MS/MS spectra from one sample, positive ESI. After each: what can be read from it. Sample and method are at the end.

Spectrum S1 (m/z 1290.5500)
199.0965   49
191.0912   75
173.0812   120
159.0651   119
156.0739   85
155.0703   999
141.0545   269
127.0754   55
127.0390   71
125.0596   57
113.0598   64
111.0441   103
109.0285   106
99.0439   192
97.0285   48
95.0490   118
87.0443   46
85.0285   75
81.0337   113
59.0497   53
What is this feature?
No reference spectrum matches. No formula scored well. Fragments with one fitting formula: 155.0703 C8H11O3+, 127.0754 C7H11O2+, 127.0390 C6H7O3+, 113.0598 C6H9O2+, 109.0285 C6H5O2+, 85.0285 C4H5O2+, 81.0337 C5H5O+, 59.0497 C3H7O+. Eluted at 284 s.

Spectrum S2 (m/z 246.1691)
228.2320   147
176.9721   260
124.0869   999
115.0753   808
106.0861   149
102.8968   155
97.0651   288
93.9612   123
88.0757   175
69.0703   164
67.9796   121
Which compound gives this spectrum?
Tentative composition C12H24NO4+. Eluted at 269 s.

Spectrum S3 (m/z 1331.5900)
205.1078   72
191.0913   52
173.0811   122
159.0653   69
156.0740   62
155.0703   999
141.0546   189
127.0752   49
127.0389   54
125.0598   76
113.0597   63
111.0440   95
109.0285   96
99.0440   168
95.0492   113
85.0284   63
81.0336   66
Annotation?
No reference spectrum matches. No formula scored well. Fragments with one fitting formula: 155.0703 C8H11O3+, 125.0598 C7H9O2+, 109.0285 C6H5O2+, 95.0492 C6H7O+, 85.0284 C4H5O2+, 81.0336 C5H5O+. Eluted at 300 s.

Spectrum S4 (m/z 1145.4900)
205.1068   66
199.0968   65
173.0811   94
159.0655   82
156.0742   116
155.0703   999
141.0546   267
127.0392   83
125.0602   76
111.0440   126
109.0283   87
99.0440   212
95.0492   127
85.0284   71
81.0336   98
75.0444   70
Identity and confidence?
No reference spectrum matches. No formula scored well. Fragments with one fitting formula: 127.0392 C6H7O3+, 125.0602 C7H9O2+, 85.0284 C4H5O2+, 81.0336 C5H5O+, 75.0444 C3H7O2+. Eluted at 293 s.

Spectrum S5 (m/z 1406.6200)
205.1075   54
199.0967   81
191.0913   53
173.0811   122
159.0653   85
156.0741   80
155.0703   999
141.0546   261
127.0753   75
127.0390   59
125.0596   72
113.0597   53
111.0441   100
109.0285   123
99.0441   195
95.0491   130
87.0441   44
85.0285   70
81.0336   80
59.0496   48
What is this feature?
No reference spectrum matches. No formula scored well. Fragments with one fitting formula: 155.0703 C8H11O3+, 127.0390 C6H7O3+, 111.0441 C6H7O2+, 109.0285 C6H5O2+, 85.0285 C4H5O2+, 81.0336 C5H5O+. Eluted at 299 s.

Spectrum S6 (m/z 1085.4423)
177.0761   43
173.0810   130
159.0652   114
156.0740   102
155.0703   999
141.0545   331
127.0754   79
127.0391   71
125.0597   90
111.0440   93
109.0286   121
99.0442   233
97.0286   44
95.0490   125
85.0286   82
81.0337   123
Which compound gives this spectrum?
C44H77O30+; most likely C22H38O15 as [2M+H]+. No structure assigned. Another ion of the same compound would help confirm this. Confidence 0.76. Eluted at 284 s.
Annotated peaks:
  81.0337 C5H5O+
  85.0286 C4H5O2+
  95.0490 C6H7O+
  97.0286 C5H5O2+
  99.0442 C5H7O2+
  109.0286 C6H5O2+
  111.0440 C6H7O2+
  125.0597 C7H9O2+
  127.0391 C6H7O3+
  127.0754 C7H11O2+
  141.0545 C7H9O3+
  155.0703 C8H11O3+
  159.0652 C7H11O4+
  173.0810 C8H13O4+
  177.0761 C7H13O5+

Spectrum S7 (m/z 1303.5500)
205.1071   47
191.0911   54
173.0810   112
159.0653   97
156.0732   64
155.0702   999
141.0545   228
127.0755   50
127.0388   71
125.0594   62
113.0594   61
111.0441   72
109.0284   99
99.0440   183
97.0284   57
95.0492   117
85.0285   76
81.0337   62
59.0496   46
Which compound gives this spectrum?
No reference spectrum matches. No formula scored well. Fragments with one fitting formula: 127.0755 C7H11O2+, 111.0441 C6H7O2+, 95.0492 C6H7O+, 85.0285 C4H5O2+, 81.0337 C5H5O+. Eluted at 284 s.

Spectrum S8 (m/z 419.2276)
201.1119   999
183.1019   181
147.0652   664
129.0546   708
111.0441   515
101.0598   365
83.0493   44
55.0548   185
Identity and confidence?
[M+H]+ of C20H34O9; best candidate, uncertain: (AA-BD)2 linear, O=C(O)CCCCC(=O)OCCCCOC(=O)CCCCC(=O)OCCCCO. Class: Hydroxy acids and derivatives. Confidence 0.61. Eluted at 260 s.
Annotated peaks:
  55.0548 C4H7+
  83.0493 C5H7O+
  101.0598 C5H9O2+
  111.0441 C6H7O2+
  129.0546 C6H9O3+
  147.0652 C6H11O4+
  183.1019 C10H15O3+
  201.1119 C10H17O4+
Ranked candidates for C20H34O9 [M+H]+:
  61% (AA-BD)2 linear, O=C(O)CCCCC(=O)OCCCCOC(=O)CCCCC(=O)OCCCCO
  39% none of these

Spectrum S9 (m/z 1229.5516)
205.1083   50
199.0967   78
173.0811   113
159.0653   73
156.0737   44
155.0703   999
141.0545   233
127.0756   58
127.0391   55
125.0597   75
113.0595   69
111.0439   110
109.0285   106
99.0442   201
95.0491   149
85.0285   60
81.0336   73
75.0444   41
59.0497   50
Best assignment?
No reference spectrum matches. No formula scored well. Fragments with one fitting formula: 127.0756 C7H11O2+, 127.0391 C6H7O3+, 125.0597 C7H9O2+, 109.0285 C6H5O2+, 99.0442 C5H7O2+, 85.0285 C4H5O2+, 81.0336 C5H5O+, 59.0497 C3H7O+. Eluted at 301 s.

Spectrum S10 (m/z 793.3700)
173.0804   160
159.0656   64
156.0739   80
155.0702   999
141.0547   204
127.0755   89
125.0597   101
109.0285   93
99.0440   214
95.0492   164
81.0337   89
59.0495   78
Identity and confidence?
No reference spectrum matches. No formula scored well. Fragments with one fitting formula: 141.0547 C7H9O3+, 127.0755 C7H11O2+, 109.0285 C6H5O2+, 81.0337 C5H5O+, 59.0495 C3H7O+. Eluted at 300 s.

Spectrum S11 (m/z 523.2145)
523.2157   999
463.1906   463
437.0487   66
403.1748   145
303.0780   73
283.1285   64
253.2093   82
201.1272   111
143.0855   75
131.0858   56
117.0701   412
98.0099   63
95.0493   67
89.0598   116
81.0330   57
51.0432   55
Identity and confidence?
C24H36NaO11+; most likely C24H36O11 as [M+Na]+. No structure assigned. Another ion of the same compound would help confirm this. Confidence 0.89. Eluted at 283 s.
Annotated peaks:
  81.0330 C5H5O+
  89.0598 C4H9O2+
  95.0493 C6H7O+
  117.0701 C9H9+
  131.0858 C10H11+
  143.0855 C11H11+
  201.1272 C14H17O+
  523.2157 C24H36NaO11+ precursor

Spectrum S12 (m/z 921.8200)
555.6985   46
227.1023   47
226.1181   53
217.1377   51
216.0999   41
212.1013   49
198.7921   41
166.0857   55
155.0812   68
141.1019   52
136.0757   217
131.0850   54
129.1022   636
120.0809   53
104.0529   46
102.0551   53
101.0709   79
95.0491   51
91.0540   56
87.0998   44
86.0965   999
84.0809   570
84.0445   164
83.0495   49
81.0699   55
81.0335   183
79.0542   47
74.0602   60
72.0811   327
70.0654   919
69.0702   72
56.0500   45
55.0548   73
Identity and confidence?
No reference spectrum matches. No formula scored well. Fragments with one fitting formula: 131.0850 C10H11+, 120.0809 C8H10N+, 102.0551 C4H8NO2+, 101.0709 C4H9N2O+, 91.0540 C7H7+, 86.0965 C5H12N+, 84.0809 C5H10N+, 84.0445 C4H6NO+, 81.0699 C6H9+, 81.0335 C5H5O+, 74.0602 C3H8NO+, 72.0811 C4H10N+, 70.0654 C4H8N+, 69.0702 C5H9+, 55.0548 C4H7+. Eluted at 245 s.

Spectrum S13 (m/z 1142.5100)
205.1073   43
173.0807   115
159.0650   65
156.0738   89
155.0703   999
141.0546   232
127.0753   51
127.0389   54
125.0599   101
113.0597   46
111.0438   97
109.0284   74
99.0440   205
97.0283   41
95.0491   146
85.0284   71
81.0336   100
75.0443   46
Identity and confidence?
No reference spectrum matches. No formula scored well. Fragments with one fitting formula: 125.0599 C7H9O2+, 85.0284 C4H5O2+, 81.0336 C5H5O+. Eluted at 284 s.

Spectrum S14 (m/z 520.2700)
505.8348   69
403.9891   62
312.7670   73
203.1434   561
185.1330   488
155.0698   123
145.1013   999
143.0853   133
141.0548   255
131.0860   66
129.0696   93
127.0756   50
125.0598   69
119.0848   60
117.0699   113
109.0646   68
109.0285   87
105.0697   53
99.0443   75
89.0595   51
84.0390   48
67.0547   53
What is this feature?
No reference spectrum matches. Candidate ion formulas, none certain: C31H38NO6+, score 0.28; C26H43NNaO6S+, score 0.08. Fragments with one fitting formula: 145.1013 C11H13+, 143.0853 C11H11+, 141.0548 C7H9O3+, 131.0860 C10H11+, 129.0696 C10H9+, 127.0756 C7H11O2+, 125.0598 C7H9O2+, 119.0848 C9H11+, 117.0699 C9H9+, 109.0285 C6H5O2+, 105.0697 C8H9+, 99.0443 C5H7O2+, 89.0595 C4H9O2+, 67.0547 C5H7+. Eluted at 290 s.

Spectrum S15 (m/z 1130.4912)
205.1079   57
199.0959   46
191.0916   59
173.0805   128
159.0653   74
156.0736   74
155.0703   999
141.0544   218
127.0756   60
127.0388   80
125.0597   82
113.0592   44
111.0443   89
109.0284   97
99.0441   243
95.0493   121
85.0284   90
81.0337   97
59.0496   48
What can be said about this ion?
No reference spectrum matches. No formula scored well. Fragments with one fitting formula: 127.0756 C7H11O2+, 111.0443 C6H7O2+, 109.0284 C6H5O2+, 99.0441 C5H7O2+, 95.0493 C6H7O+, 85.0284 C4H5O2+, 81.0337 C5H5O+. Eluted at 295 s.

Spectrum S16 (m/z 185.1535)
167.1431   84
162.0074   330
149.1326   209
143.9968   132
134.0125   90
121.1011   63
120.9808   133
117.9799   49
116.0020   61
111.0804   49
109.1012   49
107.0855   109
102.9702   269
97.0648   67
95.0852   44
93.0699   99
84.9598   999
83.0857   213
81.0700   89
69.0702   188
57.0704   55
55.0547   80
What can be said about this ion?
C11H21O2+; most likely C11H20O2 as [M+H]+. No structure assigned. Some main peaks are unassigned, so the spectrum may be mixed. Eluted at 255 s.

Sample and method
Organism or sample type: Homo sapiens
Instrument: Q Exactive
Preparation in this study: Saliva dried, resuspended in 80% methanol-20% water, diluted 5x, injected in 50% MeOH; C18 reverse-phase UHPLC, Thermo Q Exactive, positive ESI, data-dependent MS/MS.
This injection: extract: 80% methanol; material: saliva; time: 12:00 h
Study: SEED - Saliva Dataset
MassIVE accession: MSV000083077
